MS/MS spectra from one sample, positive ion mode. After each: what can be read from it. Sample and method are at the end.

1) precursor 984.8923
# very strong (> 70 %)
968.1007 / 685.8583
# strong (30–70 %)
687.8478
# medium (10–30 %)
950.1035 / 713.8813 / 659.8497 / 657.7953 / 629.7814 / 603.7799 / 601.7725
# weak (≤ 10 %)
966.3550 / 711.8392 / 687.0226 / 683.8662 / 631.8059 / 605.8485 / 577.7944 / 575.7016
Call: Best ion formula, uncertain: C63H118NO6+. RT 72.8 min.

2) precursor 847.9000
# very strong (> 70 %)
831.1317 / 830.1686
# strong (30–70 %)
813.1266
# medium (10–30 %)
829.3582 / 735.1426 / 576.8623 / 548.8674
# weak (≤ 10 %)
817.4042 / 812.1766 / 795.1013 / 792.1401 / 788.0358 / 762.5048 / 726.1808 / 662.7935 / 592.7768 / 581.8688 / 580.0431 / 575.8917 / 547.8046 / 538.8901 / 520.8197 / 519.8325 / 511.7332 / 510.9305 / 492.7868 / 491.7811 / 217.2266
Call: Best ion formula, uncertain: C57H116NO2+. The selected precursor is its M+1 isotope peak. RT 72.9 min.

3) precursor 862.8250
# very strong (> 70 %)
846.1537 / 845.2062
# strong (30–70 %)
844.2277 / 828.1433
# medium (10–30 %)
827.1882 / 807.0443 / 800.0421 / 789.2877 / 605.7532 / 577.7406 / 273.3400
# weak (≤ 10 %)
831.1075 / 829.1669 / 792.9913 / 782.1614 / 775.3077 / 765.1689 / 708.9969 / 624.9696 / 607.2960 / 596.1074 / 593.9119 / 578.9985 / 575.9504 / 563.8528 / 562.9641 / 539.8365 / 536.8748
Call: Best ion formula, uncertain: C55H108NO5+. A better scan would help confirm this. RT 73.1 min.

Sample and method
Source: Homo sapiens
Acquired on: LTQ Orbitrap Velos
Material: primary human airway epithelial cells
Time: 24 h
Treatment: icMERS-CoV infection
Method: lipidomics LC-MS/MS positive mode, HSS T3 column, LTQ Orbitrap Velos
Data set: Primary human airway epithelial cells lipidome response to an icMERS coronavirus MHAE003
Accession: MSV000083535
